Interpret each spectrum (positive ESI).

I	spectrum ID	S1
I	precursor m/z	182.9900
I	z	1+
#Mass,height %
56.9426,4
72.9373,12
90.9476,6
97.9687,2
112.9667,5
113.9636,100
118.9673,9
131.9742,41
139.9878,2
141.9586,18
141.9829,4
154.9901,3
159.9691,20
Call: Likely inorganic or metal-containing ion. Observed at 6.0 min.

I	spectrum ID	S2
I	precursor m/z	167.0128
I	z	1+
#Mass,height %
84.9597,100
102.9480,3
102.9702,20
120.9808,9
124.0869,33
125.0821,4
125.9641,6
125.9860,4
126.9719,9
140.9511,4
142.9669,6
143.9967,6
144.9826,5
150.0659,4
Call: Likely inorganic or metal-containing ion. Observed at 6.0 min.

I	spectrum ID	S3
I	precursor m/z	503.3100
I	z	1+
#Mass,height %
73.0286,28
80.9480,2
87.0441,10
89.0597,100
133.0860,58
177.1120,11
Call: By mass alone: 89.0597 C4H9O2+, 87.0441 C4H7O2+, 73.0286 C3H5O2+. Often a marker: 89.0597 (polyethylene glycol unit); isomers are possible. Observed at 6.0 min.

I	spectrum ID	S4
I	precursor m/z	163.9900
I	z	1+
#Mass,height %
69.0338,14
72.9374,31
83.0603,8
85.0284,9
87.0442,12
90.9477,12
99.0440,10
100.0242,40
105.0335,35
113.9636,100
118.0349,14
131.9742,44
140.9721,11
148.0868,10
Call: Likely inorganic or metal-containing ion. Observed at 6.0 min.

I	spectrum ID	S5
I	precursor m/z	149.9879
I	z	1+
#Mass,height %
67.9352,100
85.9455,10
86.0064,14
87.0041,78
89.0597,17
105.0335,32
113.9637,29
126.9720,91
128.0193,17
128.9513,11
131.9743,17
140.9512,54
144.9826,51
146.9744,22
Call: Likely inorganic or metal-containing ion. Observed at 6.0 min.

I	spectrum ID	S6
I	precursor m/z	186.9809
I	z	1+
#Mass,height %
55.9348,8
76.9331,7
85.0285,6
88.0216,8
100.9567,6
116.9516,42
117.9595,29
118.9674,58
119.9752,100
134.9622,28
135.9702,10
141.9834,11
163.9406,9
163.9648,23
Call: Likely inorganic or metal-containing ion. Observed at 6.1 min.

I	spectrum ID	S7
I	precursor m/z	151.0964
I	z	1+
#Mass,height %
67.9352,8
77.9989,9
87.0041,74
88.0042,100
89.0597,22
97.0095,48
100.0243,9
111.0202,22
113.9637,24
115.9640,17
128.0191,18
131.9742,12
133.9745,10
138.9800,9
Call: The ion is C6H15O4+. Some main peaks are unassigned, so the spectrum may be mixed. Observed at 6.1 min.

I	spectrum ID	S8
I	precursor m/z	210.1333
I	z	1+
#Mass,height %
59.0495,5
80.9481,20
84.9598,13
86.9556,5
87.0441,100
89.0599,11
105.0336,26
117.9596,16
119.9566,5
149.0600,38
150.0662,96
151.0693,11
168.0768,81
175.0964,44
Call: Likely formula C8H16O5 ([M+NH4]+, ion C8H20NO5+). Some main peaks are unassigned, so the spectrum may be mixed. Observed at 6.1 min.

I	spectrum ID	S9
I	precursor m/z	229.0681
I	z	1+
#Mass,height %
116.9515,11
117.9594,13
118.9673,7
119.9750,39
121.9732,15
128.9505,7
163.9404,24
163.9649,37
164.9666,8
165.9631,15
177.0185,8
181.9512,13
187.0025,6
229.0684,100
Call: Likely inorganic or metal-containing ion. Observed at 6.1 min.

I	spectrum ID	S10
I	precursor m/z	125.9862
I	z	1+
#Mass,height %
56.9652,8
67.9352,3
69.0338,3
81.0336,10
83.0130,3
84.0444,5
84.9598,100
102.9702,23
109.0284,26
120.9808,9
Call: Reads as calcium adduct ion (CaC3H4NO2+). Observed at 6.1 min.

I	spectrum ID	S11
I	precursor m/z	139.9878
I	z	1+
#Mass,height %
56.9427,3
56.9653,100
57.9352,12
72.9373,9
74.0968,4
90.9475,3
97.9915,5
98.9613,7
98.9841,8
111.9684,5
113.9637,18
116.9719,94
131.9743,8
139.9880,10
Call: Likely inorganic or metal-containing ion. Observed at 6.1 min.

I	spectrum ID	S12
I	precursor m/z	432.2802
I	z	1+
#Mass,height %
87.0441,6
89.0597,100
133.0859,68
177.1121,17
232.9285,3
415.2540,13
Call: [M+NH4]+ of C18H38O10, probably Nonaethylene glycol, OCCOCCOCCOCCOCCOCCOCCOCCOCCO. Class: Organooxygen compounds. Observed at 6.1 min.
Candidates for C18H38O10 [M+NH4]+, with the chance of each: Nonaethylene glycol, OCCOCCOCCOCCOCCOCCOCCOCCOCCO 0.88 | something else 0.12
Peak assignments: 415.2540 C18H39O10+ (loss of NH3) | 177.1121 C8H17O4+ from *CCOCCOCCOCCO | 89.0597 C4H9O2+ from *CCOCCO | 87.0441 C4H7O2+

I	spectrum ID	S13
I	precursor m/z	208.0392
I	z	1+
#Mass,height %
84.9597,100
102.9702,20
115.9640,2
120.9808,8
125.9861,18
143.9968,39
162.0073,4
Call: Reads as calcium adduct ion (CaC7H10N3O2+). Observed at 6.1 min.

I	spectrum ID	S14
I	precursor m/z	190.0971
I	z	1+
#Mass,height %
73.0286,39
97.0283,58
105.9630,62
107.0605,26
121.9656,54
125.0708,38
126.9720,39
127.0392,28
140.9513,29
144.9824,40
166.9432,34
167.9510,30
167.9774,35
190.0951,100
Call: By mass alone: 107.0605 C6H7N2+. Observed at 6.1 min.

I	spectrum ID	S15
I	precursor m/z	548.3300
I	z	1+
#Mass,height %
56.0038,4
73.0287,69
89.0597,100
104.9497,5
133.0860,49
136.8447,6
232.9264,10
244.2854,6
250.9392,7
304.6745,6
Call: Likely formula C23H46O13 ([M+NH4]+, ion C23H50NO13+). Class: Carboxylic acids and derivatives. Observed at 6.2 min.
Candidates for C23H46O13 [M+NH4]+, with the chance of each: O=COCCOCCOCCOCCOCCOCCOCCOCCOCCOCCOCCO (in silico) 0.20 | something else 0.80
Peak assignments: 89.0597 C4H9O2+ | 73.0287 C3H5O2+

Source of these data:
Acquired on: Q Exactive
Study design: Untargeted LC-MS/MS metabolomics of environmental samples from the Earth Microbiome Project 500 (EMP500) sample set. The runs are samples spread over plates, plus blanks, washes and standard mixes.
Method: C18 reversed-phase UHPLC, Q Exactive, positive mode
Run type: blank
Data set: EMP 500 Metabolomics
Accession: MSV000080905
